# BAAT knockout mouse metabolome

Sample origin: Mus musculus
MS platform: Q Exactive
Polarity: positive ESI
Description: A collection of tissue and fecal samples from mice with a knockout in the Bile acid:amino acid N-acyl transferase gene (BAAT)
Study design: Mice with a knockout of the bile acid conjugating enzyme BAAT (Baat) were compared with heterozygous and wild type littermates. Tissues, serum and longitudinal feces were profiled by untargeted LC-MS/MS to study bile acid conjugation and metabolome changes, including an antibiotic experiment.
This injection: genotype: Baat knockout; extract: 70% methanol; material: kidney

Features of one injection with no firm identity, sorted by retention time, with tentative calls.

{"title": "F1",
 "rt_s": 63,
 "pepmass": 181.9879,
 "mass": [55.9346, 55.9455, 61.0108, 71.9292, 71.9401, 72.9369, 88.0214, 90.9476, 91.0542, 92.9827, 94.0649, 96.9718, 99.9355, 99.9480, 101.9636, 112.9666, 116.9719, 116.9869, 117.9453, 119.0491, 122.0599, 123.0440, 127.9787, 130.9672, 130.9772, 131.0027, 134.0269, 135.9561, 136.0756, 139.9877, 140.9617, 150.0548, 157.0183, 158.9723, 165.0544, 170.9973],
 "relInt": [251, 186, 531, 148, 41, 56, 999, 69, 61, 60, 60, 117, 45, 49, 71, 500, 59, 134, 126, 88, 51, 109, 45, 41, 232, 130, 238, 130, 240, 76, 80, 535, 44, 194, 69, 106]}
Reads as inorganic or metal-containing ion.

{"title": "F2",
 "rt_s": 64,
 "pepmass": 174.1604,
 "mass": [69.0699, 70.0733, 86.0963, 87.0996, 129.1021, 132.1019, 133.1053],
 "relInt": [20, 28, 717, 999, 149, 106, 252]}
Composition C8H20N3O+; not identified further. Some main peaks are unassigned, so the spectrum may be mixed.

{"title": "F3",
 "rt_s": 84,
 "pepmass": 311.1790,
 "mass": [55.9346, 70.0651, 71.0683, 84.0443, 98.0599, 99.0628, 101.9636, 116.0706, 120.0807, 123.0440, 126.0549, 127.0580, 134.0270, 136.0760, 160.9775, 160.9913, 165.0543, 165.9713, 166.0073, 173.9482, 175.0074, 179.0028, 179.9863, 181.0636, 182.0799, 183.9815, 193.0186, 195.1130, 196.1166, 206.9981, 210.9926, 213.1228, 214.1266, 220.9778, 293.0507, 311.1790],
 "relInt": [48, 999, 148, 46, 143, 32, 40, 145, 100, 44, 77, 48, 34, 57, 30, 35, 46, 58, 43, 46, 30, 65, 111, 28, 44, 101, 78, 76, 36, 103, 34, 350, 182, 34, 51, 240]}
Likely Pro-Pro-Pro, O=C(O)C1CCCN1C(=O)C1CCCN1C(=O)C1CCCN1 or a close isomer (C15H23N3O4, [M+H]+). The selected precursor is its M+1 isotope peak.

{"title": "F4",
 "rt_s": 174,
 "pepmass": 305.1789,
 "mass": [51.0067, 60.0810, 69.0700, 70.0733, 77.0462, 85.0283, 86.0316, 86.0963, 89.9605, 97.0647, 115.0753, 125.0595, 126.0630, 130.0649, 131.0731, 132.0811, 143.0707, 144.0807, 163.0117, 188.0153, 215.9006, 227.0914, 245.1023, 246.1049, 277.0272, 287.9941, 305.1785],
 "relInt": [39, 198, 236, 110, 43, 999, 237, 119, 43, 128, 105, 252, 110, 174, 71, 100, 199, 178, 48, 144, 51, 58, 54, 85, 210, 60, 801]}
Ion C15H22N5O2+, likely [M+H]+ of C15H21N5O2; structure open. The selected precursor is its M+1 isotope peak.

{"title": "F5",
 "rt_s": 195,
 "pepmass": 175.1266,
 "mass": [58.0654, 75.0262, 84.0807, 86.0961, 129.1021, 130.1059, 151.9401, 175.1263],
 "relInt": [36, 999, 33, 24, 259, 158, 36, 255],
 "annotation": ["", "C3H7S+", "", "", "", "", "", "precursor"]}
Ion C8H19N2S+, likely [M+H]+ of C8H18N2S; structure open. A better scan would help confirm this.

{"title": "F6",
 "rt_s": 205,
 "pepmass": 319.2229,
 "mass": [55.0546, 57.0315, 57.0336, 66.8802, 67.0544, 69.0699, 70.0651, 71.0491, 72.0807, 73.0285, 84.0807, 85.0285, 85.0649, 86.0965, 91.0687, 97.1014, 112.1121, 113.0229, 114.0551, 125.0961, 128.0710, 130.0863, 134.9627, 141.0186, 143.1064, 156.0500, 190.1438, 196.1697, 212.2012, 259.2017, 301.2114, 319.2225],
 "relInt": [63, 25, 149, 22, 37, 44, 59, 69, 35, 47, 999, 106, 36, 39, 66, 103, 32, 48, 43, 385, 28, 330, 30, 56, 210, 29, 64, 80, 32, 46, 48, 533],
 "annotation": ["C4H7+", "", "C3H5O+", "", "", "C5H9+", "C4H8N+", "C4H7O+", "", "C3H5O2+", "C5H10N+", "C4H5O2+", "", "", "", "C7H13+", "", "C5H5O3+", "C5H8NO2+", "C8H13O+", "", "C6H12NO2+", "", "C6H5O4+", "C8H15O2+", "", "C9H20NO3+", "C12H22NO+", "", "C13H27N2O3+", "C15H29N2O4+", "precursor"]}
Ion formula probably C15H31N2O5+. This spectrum alone may not be enough to confirm it.

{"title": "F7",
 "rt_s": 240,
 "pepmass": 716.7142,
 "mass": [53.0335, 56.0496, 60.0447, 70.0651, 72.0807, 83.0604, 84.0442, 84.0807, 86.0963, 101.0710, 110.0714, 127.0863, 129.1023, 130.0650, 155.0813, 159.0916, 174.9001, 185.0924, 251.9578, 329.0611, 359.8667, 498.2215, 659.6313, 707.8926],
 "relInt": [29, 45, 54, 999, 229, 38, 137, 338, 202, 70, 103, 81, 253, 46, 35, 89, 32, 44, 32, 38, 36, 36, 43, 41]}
By mass alone: 159.0916 C10H11N2+, 129.1023 C6H13N2O+, 127.0863 C6H11N2O+, 110.0714 C5H8N3+, 101.0710 C4H9N2O+, 86.0963 C5H12N+, 84.0807 C5H10N+, 84.0442 C4H6NO+, 72.0807 C4H10N+, 70.0651 C4H8N+, 60.0447 C2H6NO+.

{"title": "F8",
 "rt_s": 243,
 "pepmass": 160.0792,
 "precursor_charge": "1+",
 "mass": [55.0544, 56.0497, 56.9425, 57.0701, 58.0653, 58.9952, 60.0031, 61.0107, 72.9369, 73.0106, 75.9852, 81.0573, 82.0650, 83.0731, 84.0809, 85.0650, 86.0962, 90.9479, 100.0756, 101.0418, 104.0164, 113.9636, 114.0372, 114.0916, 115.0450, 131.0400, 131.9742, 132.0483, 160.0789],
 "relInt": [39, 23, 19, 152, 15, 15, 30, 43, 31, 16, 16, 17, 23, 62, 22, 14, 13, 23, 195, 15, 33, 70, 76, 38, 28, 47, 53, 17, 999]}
Precursor loses C2H6O to 114.0372, C4H8 to 104.0164. By mass alone: 114.0916 C6H12NO+, 100.0756 C5H10NO+, 86.0962 C5H12N+, 85.0650 C5H9O+, 84.0809 C5H10N+, 82.0650 C5H8N+, 58.0653 C3H8N+, 57.0701 C4H9+, 56.0497 C3H6N+, 55.0544 C4H7+. Ranked ion formulas (unconfirmed): C7H14NOS+, score 0.43.

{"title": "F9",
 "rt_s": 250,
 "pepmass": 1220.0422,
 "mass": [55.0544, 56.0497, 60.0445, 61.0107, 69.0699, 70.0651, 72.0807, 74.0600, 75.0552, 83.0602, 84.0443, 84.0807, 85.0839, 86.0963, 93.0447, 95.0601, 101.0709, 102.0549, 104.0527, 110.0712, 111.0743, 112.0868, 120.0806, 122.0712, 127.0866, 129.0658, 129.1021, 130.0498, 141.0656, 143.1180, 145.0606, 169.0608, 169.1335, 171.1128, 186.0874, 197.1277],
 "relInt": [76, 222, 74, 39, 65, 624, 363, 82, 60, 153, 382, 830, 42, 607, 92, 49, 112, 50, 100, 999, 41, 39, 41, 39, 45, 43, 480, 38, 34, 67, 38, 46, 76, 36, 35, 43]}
By mass alone: 169.1335 C9H17N2O+, 143.1180 C7H15N2O+, 129.1021 C6H13N2O+, 110.0712 C5H8N3+, 102.0549 C4H8NO2+, 101.0709 C4H9N2O+, 93.0447 C5H5N2+, 86.0963 C5H12N+, 84.0807 C5H10N+, 84.0443 C4H6NO+, 83.0602 C4H7N2+, 75.0552 C2H7N2O+, 74.0600 C3H8NO+, 72.0807 C4H10N+, 70.0651 C4H8N+, 69.0699 C5H9+, 60.0445 C2H6NO+, 56.0497 C3H6N+, 55.0544 C4H7+.

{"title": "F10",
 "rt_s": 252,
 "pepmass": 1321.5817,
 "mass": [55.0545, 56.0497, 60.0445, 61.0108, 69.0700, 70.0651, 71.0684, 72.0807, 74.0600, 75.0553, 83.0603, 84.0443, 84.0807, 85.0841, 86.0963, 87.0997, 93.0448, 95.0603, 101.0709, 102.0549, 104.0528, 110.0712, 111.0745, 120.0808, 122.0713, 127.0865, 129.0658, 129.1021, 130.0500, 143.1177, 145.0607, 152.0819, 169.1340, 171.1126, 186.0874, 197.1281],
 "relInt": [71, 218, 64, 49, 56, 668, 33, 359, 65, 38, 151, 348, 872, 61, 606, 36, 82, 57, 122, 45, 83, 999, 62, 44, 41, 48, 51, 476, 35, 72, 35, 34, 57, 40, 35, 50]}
By mass alone: 169.1340 C9H17N2O+, 143.1177 C7H15N2O+, 129.1021 C6H13N2O+, 129.0658 C5H9N2O2+, 110.0712 C5H8N3+, 101.0709 C4H9N2O+, 95.0603 C5H7N2+, 93.0448 C5H5N2+, 86.0963 C5H12N+, 84.0807 C5H10N+, 84.0443 C4H6NO+, 83.0603 C4H7N2+, 74.0600 C3H8NO+, 72.0807 C4H10N+, 70.0651 C4H8N+, 69.0700 C5H9+, 60.0445 C2H6NO+, 56.0497 C3H6N+, 55.0545 C4H7+.

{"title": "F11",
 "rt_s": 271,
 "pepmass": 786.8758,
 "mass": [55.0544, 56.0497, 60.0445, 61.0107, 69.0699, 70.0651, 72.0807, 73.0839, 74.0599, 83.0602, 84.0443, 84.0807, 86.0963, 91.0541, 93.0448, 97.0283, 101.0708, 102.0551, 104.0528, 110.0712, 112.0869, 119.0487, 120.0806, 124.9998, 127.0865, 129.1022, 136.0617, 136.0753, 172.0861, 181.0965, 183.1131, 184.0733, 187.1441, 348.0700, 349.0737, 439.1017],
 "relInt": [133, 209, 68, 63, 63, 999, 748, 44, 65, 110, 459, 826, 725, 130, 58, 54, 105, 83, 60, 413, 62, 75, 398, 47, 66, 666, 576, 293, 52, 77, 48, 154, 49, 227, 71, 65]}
By mass alone: 172.0861 C10H10N3+, 136.0753 C8H10NO+, 136.0617 C5H6N5+, 129.1022 C6H13N2O+, 127.0865 C6H11N2O+, 120.0806 C8H10N+, 112.0869 C5H10N3+, 110.0712 C5H8N3+, 102.0551 C4H8NO2+, 101.0708 C4H9N2O+, 97.0283 C5H5O2+, 93.0448 C5H5N2+, 91.0541 C7H7+, 86.0963 C5H12N+, 84.0807 C5H10N+, 84.0443 C4H6NO+, 83.0602 C4H7N2+, 74.0599 C3H8NO+, 72.0807 C4H10N+, 70.0651 C4H8N+, 69.0699 C5H9+, 60.0445 C2H6NO+, 56.0497 C3H6N+, 55.0544 C4H7+.

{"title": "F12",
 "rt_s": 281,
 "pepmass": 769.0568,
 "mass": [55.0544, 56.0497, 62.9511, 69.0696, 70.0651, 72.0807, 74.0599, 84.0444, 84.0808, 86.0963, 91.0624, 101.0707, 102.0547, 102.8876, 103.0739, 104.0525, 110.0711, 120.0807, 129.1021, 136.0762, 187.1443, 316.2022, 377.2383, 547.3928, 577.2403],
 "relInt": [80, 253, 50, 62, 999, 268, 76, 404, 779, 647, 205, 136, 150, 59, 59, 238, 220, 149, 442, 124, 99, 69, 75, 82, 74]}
By mass alone: 129.1021 C6H13N2O+, 120.0807 C8H10N+, 110.0711 C5H8N3+, 102.0547 C4H8NO2+, 101.0707 C4H9N2O+, 86.0963 C5H12N+, 84.0808 C5H10N+, 84.0444 C4H6NO+, 74.0599 C3H8NO+, 72.0807 C4H10N+, 70.0651 C4H8N+, 69.0696 C5H9+, 56.0497 C3H6N+, 55.0544 C4H7+.

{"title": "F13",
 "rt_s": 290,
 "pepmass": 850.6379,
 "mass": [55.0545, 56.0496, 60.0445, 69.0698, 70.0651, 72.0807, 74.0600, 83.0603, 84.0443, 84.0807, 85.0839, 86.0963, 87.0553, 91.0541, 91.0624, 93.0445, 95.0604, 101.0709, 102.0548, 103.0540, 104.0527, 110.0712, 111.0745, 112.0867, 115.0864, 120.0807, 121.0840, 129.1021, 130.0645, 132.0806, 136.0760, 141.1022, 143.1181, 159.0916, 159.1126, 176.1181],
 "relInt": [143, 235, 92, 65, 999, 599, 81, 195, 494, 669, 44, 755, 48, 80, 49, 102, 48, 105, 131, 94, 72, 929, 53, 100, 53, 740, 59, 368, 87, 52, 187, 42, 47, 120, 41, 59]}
By mass alone: 159.0916 C10H11N2+, 136.0760 C8H10NO+, 132.0806 C9H10N+, 130.0645 C9H8N+, 129.1021 C6H13N2O+, 120.0807 C8H10N+, 115.0864 C5H11N2O+, 112.0867 C5H10N3+, 110.0712 C5H8N3+, 103.0540 C8H7+, 102.0548 C4H8NO2+, 101.0709 C4H9N2O+, 93.0445 C5H5N2+, 91.0541 C7H7+, 86.0963 C5H12N+, 84.0807 C5H10N+, 84.0443 C4H6NO+, 83.0603 C4H7N2+, 74.0600 C3H8NO+, 72.0807 C4H10N+, 70.0651 C4H8N+, 69.0698 C5H9+, 60.0445 C2H6NO+, 56.0496 C3H6N+, 55.0545 C4H7+.

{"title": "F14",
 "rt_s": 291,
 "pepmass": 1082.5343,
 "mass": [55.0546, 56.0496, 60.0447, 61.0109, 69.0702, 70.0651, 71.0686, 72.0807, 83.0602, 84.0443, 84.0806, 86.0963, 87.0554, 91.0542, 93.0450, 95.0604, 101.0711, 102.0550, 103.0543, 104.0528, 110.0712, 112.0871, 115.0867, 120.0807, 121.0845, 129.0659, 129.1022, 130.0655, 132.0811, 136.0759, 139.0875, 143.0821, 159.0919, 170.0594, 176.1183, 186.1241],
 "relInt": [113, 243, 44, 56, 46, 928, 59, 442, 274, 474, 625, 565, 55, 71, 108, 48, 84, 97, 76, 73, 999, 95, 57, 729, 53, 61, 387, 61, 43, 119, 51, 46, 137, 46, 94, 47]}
By mass alone: 159.0919 C10H11N2+, 136.0759 C8H10NO+, 130.0655 C9H8N+, 129.1022 C6H13N2O+, 129.0659 C5H9N2O2+, 120.0807 C8H10N+, 115.0867 C5H11N2O+, 112.0871 C5H10N3+, 110.0712 C5H8N3+, 103.0543 C8H7+, 102.0550 C4H8NO2+, 101.0711 C4H9N2O+, 93.0450 C5H5N2+, 91.0542 C7H7+, 87.0554 C3H7N2O+, 86.0963 C5H12N+, 84.0806 C5H10N+, 84.0443 C4H6NO+, 83.0602 C4H7N2+, 72.0807 C4H10N+, 70.0651 C4H8N+, 56.0496 C3H6N+, 55.0546 C4H7+.

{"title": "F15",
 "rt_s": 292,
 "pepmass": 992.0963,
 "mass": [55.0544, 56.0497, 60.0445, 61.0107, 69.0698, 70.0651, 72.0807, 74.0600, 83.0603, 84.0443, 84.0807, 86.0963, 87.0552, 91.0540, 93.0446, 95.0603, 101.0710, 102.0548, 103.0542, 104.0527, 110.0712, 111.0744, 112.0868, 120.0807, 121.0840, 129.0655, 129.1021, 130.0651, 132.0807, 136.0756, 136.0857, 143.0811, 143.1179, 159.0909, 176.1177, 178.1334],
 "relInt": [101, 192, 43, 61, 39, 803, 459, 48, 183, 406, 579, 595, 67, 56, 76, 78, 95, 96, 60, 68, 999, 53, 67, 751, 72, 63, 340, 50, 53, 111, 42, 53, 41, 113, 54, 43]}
By mass alone: 159.0909 C10H11N2+, 143.0811 C6H11N2O2+, 136.0756 C8H10NO+, 132.0807 C9H10N+, 129.1021 C6H13N2O+, 129.0655 C5H9N2O2+, 120.0807 C8H10N+, 112.0868 C5H10N3+, 110.0712 C5H8N3+, 103.0542 C8H7+, 102.0548 C4H8NO2+, 101.0710 C4H9N2O+, 95.0603 C5H7N2+, 93.0446 C5H5N2+, 91.0540 C7H7+, 87.0552 C3H7N2O+, 86.0963 C5H12N+, 84.0807 C5H10N+, 84.0443 C4H6NO+, 83.0603 C4H7N2+, 72.0807 C4H10N+, 70.0651 C4H8N+, 56.0497 C3H6N+, 55.0544 C4H7+.

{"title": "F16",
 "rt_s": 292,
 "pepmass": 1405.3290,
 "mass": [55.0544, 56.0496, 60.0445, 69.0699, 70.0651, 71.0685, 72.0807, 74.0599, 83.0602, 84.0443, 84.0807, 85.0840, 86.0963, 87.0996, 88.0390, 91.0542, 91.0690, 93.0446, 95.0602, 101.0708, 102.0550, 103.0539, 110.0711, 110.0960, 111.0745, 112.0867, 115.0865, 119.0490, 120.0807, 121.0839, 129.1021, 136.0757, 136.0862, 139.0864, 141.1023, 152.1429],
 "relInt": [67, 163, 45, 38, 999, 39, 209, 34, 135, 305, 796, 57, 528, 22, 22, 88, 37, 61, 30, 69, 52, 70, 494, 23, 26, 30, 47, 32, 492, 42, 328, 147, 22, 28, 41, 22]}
By mass alone: 136.0757 C8H10NO+, 129.1021 C6H13N2O+, 120.0807 C8H10N+, 110.0711 C5H8N3+, 103.0539 C8H7+, 102.0550 C4H8NO2+, 101.0708 C4H9N2O+, 93.0446 C5H5N2+, 91.0542 C7H7+, 86.0963 C5H12N+, 84.0807 C5H10N+, 84.0443 C4H6NO+, 83.0602 C4H7N2+, 72.0807 C4H10N+, 70.0651 C4H8N+, 56.0496 C3H6N+, 55.0544 C4H7+.
